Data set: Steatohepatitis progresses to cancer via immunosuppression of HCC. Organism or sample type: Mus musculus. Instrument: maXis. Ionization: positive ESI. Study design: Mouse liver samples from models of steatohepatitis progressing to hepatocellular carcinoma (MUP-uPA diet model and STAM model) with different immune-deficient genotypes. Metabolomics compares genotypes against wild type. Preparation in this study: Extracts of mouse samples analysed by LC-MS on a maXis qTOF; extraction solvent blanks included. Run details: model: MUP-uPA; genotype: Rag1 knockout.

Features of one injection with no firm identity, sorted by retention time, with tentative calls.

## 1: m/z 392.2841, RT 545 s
83.087 : 6 [C6H11+]
95.083 : 6
126.023 : 100 [C2H8NO3S+]
127.026 : 13
137.138 : 5
181.126 : 5
267.272 : 10 [C18H35O+ loss of C2H7NO3S]
347.183 : 5
377.334 : 7
392.289 : 28 [precursor]
Assignment: Tentatively Tau-C18:0, CCCCCCCCCCCCCCCCCC(=O)NCCS(=O)(=O)O or a related isomer (C20H41NO4S, [M+H]+). Likely class: Fatty Acyls. Estimated probability 0.60.
Ranked candidates for C20H41NO4S [M+H]+: Tau-C18:0, CCCCCCCCCCCCCCCCCC(=O)NCCS(=O)(=O)O 60%; none of these 40%

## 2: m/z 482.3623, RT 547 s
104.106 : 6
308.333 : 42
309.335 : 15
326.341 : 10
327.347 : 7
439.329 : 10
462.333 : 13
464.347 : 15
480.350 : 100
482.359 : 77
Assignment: Tentative composition C24H53NO6P+. This spectrum alone may not be enough to confirm it.

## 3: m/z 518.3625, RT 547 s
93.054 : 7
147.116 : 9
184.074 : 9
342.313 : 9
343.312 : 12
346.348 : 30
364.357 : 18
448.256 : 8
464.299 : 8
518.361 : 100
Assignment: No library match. No formula scored well. Fragments with one fitting formula: 93.054 C3H9O3+.

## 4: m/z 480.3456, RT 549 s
133.086 : 4
283.182 : 9
308.334 : 27 [C21H42N+ loss of C3H9O6P]
309.336 : 6
326.344 : 9 [C21H44NO+ loss of C3H7O5P]
406.329 : 4
461.327 : 3
462.333 : 5 [C24H49NO5P+ loss of H2O]
478.373 : 3
480.346 : 100 [precursor]
Assignment: Tentative composition C24H51NO6P+. Estimated probability 0.82.

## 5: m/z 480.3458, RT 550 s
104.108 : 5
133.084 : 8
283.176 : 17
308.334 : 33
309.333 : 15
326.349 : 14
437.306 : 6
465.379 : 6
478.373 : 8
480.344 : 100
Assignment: Tentative composition C24H51NO6P+.

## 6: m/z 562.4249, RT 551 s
86.094 : 3
104.107 : 39 [C5H14NO+]
125.000 : 6 [C2H6O4P+]
184.075 : 13
185.072 : 3
469.271 : 3
559.357 : 6
559.402 : 3
560.410 : 7
562.424 : 100 [precursor]
Assignment: A weak lead: LPC O-22:2, C30H60NO6P, [M+H]+. Estimated probability 0.63.

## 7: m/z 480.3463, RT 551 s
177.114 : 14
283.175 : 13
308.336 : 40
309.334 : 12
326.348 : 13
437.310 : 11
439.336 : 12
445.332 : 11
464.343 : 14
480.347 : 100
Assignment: Tentative composition C24H51NO6P+. A better scan would help confirm this.

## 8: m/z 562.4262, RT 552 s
104.107 : 46 [C5H14NO+]
125.001 : 5 [C2H6O4P+]
166.061 : 4
184.076 : 18 [C12H10NO+]
194.999 : 4
559.399 : 5
559.509 : 4
560.363 : 5
560.405 : 12
562.425 : 100 [precursor]
Assignment: A weak lead: LPC O-22:2, C30H60NO6P, [M+H]+. Estimated probability 0.53.

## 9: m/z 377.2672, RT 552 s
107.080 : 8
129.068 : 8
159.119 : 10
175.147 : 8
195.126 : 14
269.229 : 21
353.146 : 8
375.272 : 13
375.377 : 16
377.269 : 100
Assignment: The ion is C21H38NaO4+. Another ion of the same compound would help confirm this.

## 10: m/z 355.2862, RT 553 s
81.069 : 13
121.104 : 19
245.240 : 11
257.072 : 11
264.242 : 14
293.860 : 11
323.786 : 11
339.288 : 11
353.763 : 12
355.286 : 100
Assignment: Tentative composition C21H39O4+.

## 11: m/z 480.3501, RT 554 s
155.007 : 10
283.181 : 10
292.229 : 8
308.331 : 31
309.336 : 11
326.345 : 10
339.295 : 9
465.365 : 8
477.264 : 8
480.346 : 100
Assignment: The ion is C24H51NO6P+. A better scan would help confirm this.

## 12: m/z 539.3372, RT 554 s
155.016 : 6
229.047 : 6 [C6H14O7P+]
367.324 : 100 [C23H43O3+ loss of C3H9O6P]
368.331 : 29
369.351 : 4
503.308 : 4
521.328 : 6 [C26H50O8P+ loss of H2O]
536.307 : 6
536.412 : 14
537.426 : 6
Assignment: Likely the lipid LPG 20:1 (C26H51O9P, [M+H]+). Estimated probability 0.74.

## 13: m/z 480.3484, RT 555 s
83.085 : 8 [C6H11+]
89.058 : 10
155.011 : 14 [C3H8O5P+]
308.332 : 31 [C21H42N+ loss of C3H9O6P]
326.346 : 11 [C21H44NO+ loss of C3H7O5P]
339.299 : 17
341.310 : 10 [C21H41O3+ loss of C3H10NO3P]
341.385 : 8
478.310 : 8
480.348 : 100
Assignment: Tentative composition C24H51NO6P+. A better scan would help confirm this. Estimated probability 0.89.

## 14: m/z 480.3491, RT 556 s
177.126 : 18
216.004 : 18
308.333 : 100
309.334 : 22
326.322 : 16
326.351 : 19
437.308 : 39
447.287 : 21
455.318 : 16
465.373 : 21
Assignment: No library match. No formula scored well.

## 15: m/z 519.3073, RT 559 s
121.102 : 5 [C9H13+]
176.997 : 23
184.084 : 8
195.003 : 12 [C3H9NaO6P+]
251.031 : 28
364.352 : 7
429.297 : 8 [C20H46O7P+ loss of C4H3NaO]
502.405 : 6
517.345 : 8
519.307 : 100 [precursor]
Assignment: Tentative composition C24H49NaO8P+. A better scan would help confirm this. Estimated probability 0.78.

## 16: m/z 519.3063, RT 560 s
161.134 : 4 [C12H17+]
176.994 : 12
195.004 : 15
227.117 : 4
462.258 : 6
482.290 : 4
501.397 : 5
517.309 : 8
517.352 : 7
519.307 : 100 [precursor]
Assignment: Tentative composition C24H49NaO8P+. A better scan would help confirm this. Estimated probability 0.75.

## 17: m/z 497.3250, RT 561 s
81.070 : 5 [C6H9+]
98.984 : 15 [H4O4P+]
111.118 : 4 [C8H15+]
155.012 : 100
173.022 : 33 [C3H10O6P+]
229.048 : 68
423.289 : 16 [C21H44O6P+ loss of C3H6O2]
497.326 : 75 [precursor]
Assignment: Likely the lipid LPG O-18:1 (C24H49O8P, [M+H]+). Estimated probability 0.90.

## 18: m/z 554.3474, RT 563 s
88.039 : 12 [C3H6NO2+]
104.105 : 10
106.049 : 18 [C3H8NO3+]
155.013 : 11
184.075 : 92
369.337 : 99 [C23H45O3+ loss of C3H8NO6P]
370.342 : 24
449.300 : 20
552.406 : 100
554.345 : 38 [precursor]
Assignment: The ion is C26H53NO9P+. Likely class: Glycerophospholipids. Estimated probability 1.00.

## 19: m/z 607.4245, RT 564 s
111.118 : 4 [C8H15+]
165.092 : 100 [C10H13O2+]
166.096 : 11
431.389 : 29 [C29H51O2+ loss of C6H8O6]
432.386 : 13
605.356 : 4
Assignment: C35H59O8+; most likely C35H58O8 as [M+H]+. No structure assigned. Likely class: Prenol lipids. Estimated probability 0.74.
Ranked candidates for C35H58O8 [M+H]+: Cc1c(C)c2c(c(C)c1OC1OC(C(=O)O)C(O)C(O)C1O)CCC(C)(CCCC(C)CCCC(C)CCCC(C)C)O2 (in silico) 20%; none of these 80%

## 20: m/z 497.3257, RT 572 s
98.984 : 24 [H4O4P+]
155.011 : 100 [C3H8O5P+]
173.023 : 46
229.050 : 55
423.288 : 8 [C21H44O6P+ loss of C3H6O2]
453.337 : 24 [C23H50O6P+ loss of CO2]
454.342 : 9
478.366 : 23
495.342 : 10
497.323 : 57 [precursor]
Assignment: A weak lead: LPG O-18:1, C24H49O8P, [M+H]+. A better scan would help confirm this. Estimated probability 0.51.

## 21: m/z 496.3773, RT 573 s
98.985 : 8 [H4O4P+]
155.011 : 16 [C3H8O5P+]
173.021 : 6 [C3H10O6P+]
229.050 : 10
453.335 : 28 [C23H50O6P+ loss of C2H5N]
454.344 : 5
478.367 : 19 [C25H53NO5P+ loss of H2O]
479.368 : 5
494.359 : 15
496.376 : 100 [precursor]
Assignment: A weak lead: LPE O-20:0, C25H54NO6P, [M+H]+. Estimated probability 0.65.

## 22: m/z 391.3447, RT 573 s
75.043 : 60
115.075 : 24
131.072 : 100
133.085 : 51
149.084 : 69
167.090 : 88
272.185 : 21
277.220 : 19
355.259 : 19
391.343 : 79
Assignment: The ion is C22H47O5+. A better scan would help confirm this.

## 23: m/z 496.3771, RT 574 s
142.028 : 4
155.012 : 13
173.022 : 6
322.350 : 20 [C22H44N+ loss of C3H11O6P]
323.352 : 5
340.356 : 4 [C22H46NO+ loss of C3H9O5P]
453.333 : 25 [C23H50O6P+ loss of C2H5N]
478.367 : 17 [C25H53NO5P+ loss of H2O]
494.362 : 38
496.378 : 100 [precursor]
Assignment: The ion is C25H55NO6P+. Likely class: Glycerophospholipids. Estimated probability 0.99.

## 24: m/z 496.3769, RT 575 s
98.984 : 8 [H4O4P+]
155.012 : 15
322.349 : 53 [C22H44N+ loss of C3H11O6P]
323.352 : 14
340.359 : 14 [C22H46NO+ loss of C3H9O5P]
453.335 : 19 [C23H50O6P+ loss of C2H5N]
454.340 : 6
478.367 : 15 [C25H53NO5P+ loss of H2O]
494.361 : 100
496.378 : 80 [precursor]
Assignment: The ion is C25H55NO6P+. Likely class: Glycerophospholipids. Estimated probability 0.99.

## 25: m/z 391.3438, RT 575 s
75.042 : 70
85.100 : 24
87.044 : 25 [C4H7O2+]
119.071 : 23 [C5H11O3+]
131.071 : 61 [C6H11O3+]
133.088 : 38
149.082 : 46 [C6H13O4+]
167.091 : 62 [C6H15O5+]
299.296 : 21 [C19H39O2+ loss of C3H8O3]
391.342 : 100 [precursor]
Assignment: C22H47O5+; most likely C22H46O5 as [M+H]+. No structure assigned. Likely class: Glycerolipids. Estimated probability 0.91.
Ranked candidates for C22H46O5 [M+H]+: CC(C)CCCC(C)CCCC(C)CCCOCC(O)COCC(O)CO 24%; 3-(3-hexadecoxy-2-hydroxypropoxy)propane-1,2-diol, CCCCCCCCCCCCCCCCOCC(O)COCC(O)CO 21%; 3-(2-hexadecoxy-3-hydroxypropoxy)propane-1,2-diol, CCCCCCCCCCCCCCCCOC(CO)COCC(O)CO 4%; none of these 51%

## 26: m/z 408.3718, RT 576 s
75.042 : 7
87.045 : 4 [C4H7O2+]
131.072 : 10 [C6H11O3+]
133.087 : 6
149.083 : 10 [C6H13O4+]
167.094 : 14 [C6H15O5+]
215.147 : 4
391.345 : 100 [C22H47O5+ loss of NH3]
392.352 : 22
393.359 : 6
Assignment: Tentative composition C22H50NO5+. Another ion of the same compound would help confirm this. Estimated probability 0.77.

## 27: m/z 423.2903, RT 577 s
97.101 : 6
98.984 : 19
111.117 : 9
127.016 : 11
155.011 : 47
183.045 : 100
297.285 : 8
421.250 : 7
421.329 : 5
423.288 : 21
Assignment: Tentative composition C21H44O6P+. A better scan would help confirm this.

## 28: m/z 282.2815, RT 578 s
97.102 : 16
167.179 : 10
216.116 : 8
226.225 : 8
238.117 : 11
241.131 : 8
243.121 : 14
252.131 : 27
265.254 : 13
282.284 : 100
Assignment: The ion is C18H36NO+. A better scan would help confirm this.

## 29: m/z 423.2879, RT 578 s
85.098 : 5
96.089 : 5
98.983 : 32 [H4O4P+]
116.995 : 5
127.016 : 16 [C2H8O4P+]
155.013 : 41
183.043 : 100 [C5H12O5P+]
297.280 : 7 [C19H37O2+ loss of C2H7O4P]
299.305 : 5
421.379 : 5
Assignment: Tentative composition C21H44O6P+. A better scan would help confirm this. Estimated probability 0.76.

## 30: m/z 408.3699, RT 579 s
75.044 : 16 [C3H7O2+]
99.115 : 8
111.120 : 10
131.070 : 17 [C6H11O3+]
133.085 : 10
241.139 : 8
299.296 : 7 [C19H39O2+ loss of C3H11NO3]
391.344 : 100 [C22H47O5+ loss of NH3]
392.353 : 14
393.359 : 8
Assignment: Tentative composition C22H50NO5+. Another ion of the same compound would help confirm this. Estimated probability 0.85.

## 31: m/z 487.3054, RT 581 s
163.152 : 14
197.083 : 100 [C10H13O4+]
198.087 : 16
237.111 : 11 [C13H17O4+]
263.135 : 15
469.292 : 12 [C29H41O5+ loss of H2O]
484.387 : 19
485.298 : 9
485.329 : 13
487.301 : 29
Assignment: Tentative composition C29H43O6+. Estimated probability 0.55.

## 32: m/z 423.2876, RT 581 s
98.984 : 10 [H4O4P+]
127.110 : 7
155.011 : 79 [C3H8O5P+]
183.044 : 100
184.109 : 7
201.051 : 6
208.762 : 7
221.226 : 7 [C16H29+]
299.293 : 10 [C19H39O2+ loss of C2H5O4P]
423.290 : 28 [precursor]
Assignment: Tentative composition C21H44O6P+. A better scan would help confirm this. Estimated probability 0.71.
Ranked candidates for C21H43O6P [M+H]+: CCCCCCCCCCCCCCCC1OCC(COP(=O)(OC)OC)O1 13%; 2,3-dihydroxypropyl [(Z)-octadec-9-enyl] hydrogen phosphate, CCCCCCCCC=CCCCCCCCCOP(=O)(O)OCC(O)CO 3%; none of these 84%

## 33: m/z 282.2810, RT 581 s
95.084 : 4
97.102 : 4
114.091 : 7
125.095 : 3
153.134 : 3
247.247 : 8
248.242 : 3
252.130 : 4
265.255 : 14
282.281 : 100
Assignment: Likely the lipid FA 18:1 amide (C18H35NO, [M+H]+).

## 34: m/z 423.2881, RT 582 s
75.043 : 7 [C3H7O2+]
98.983 : 13
127.017 : 16
155.013 : 49
183.042 : 100 [C5H12O5P+]
184.046 : 7
297.281 : 7 [C19H37O2+ loss of C2H7O4P]
299.296 : 8 [C19H39O2+ loss of C2H5O4P]
421.323 : 7
423.289 : 36 [precursor]
Assignment: Tentative composition C21H44O6P+. A better scan would help confirm this. Estimated probability 0.71.
Ranked candidates for C21H43O6P [M+H]+: CCCCCCCCCCCCCCCC1OCC(COP(=O)(OC)OC)O1 13%; 2,3-dihydroxypropyl [(Z)-octadec-9-enyl] hydrogen phosphate, CCCCCCCCC=CCCCCCCCCOP(=O)(O)OCC(O)CO 3%; none of these 84%
